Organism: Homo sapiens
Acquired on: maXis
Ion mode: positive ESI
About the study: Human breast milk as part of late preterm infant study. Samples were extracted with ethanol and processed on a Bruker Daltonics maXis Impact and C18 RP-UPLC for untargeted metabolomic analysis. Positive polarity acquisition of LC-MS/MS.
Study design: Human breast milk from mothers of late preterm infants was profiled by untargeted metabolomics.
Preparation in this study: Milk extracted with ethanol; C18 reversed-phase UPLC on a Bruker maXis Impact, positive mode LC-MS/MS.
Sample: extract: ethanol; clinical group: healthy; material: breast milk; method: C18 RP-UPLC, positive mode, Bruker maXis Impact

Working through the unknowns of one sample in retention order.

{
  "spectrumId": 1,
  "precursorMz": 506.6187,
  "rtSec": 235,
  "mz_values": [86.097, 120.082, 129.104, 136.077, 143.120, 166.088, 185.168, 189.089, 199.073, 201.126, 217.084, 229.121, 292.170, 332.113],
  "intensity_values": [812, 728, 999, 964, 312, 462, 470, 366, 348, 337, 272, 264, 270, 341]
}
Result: Small ions: 136.077 C8H10NO+, 86.097 C5H12N+. Often a marker: 136.077 (tyrosine immonium), 86.097 (leucine or isoleucine immonium); isomers are possible. Formula: undetermined. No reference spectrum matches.

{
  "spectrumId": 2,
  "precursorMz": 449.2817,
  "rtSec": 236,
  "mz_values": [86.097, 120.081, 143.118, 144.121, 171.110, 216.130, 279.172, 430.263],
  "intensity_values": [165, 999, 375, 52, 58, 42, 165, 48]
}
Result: Small ions: 120.081 C8H10N+, 86.097 C5H12N+. Often a marker: 120.081 (phenylalanine immonium), 86.097 (leucine or isoleucine immonium); isomers are possible. Formula: undetermined. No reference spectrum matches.

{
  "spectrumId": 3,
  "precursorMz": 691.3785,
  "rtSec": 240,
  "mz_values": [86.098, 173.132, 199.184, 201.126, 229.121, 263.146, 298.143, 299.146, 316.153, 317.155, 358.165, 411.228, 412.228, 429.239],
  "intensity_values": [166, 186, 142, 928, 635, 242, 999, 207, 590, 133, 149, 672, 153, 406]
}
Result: Small ions: 173.132 C13H17+. Formula: undetermined. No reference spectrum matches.

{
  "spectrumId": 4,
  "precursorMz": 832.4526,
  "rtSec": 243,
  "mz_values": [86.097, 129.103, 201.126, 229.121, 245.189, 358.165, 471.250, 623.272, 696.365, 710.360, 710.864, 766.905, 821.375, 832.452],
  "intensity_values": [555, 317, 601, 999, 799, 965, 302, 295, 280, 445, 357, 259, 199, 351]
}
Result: Small ions: 86.097 C5H12N+. Often a marker: 86.097 (leucine or isoleucine immonium); isomers are possible. Formula: undetermined. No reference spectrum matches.

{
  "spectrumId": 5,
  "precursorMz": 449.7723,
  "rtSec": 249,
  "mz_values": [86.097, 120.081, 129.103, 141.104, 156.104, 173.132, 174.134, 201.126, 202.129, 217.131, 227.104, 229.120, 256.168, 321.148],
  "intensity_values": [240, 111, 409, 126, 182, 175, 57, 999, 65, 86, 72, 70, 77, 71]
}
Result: Small ions: 173.132 C13H17+, 120.081 C8H10N+, 86.097 C5H12N+. Often a marker: 86.097 (leucine or isoleucine immonium); isomers are possible. Formula: undetermined. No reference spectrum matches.

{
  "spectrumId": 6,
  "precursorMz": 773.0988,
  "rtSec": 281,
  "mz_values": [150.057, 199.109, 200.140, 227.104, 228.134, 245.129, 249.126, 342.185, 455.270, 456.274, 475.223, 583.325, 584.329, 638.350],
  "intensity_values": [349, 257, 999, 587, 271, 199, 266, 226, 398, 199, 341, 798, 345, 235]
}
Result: Formula: undetermined. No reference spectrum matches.

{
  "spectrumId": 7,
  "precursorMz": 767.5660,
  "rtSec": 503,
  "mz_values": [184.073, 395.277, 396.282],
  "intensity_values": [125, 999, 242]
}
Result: Tentative composition C42H80NaO10+.
Peaks: 395.277 C21H40NaO5+ | 184.073 C9H12O4+•

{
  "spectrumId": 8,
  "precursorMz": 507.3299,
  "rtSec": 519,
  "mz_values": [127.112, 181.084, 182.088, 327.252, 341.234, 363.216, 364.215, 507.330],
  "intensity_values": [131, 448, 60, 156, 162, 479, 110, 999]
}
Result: Tentative composition C27H48NaO7+.
Peaks: 507.330 C27H48NaO7+ precursor | 363.216 C19H32NaO5+ loss of C8H16O2 | 341.234 C19H33O5+ loss of C8H15NaO2 | 181.084 C8H14NaO3+ | 127.112 C8H15O+

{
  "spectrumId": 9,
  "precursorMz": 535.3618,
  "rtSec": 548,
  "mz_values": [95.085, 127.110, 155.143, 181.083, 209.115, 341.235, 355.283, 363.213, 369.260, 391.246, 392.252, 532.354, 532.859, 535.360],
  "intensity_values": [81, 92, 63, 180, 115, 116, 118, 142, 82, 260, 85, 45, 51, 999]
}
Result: Tentative composition C29H52NaO7+.
Peaks: 391.246 C21H36NaO5+ loss of C8H16O2 | 369.260 C19H38NaO5+ loss of C10H14O2 | 363.213 C19H32NaO5+ loss of C10H20O2 | 209.115 C10H18NaO3+ | 181.083 C8H14NaO3+ | 155.143 C10H19O+ | 95.085 C7H11+

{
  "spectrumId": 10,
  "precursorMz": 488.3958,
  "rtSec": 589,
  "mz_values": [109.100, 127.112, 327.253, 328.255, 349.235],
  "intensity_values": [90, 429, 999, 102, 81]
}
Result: Tentative composition C27H54NO6+.
Peaks: 327.253 C19H35O4+ loss of C8H19NO2 | 127.112 C8H15O+

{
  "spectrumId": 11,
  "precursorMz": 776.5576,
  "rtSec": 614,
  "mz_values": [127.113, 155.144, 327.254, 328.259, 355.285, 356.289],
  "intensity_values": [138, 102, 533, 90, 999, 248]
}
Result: Small ions: 155.144 C10H19O+, 127.113 C8H15O+. Formula: undetermined. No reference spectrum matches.
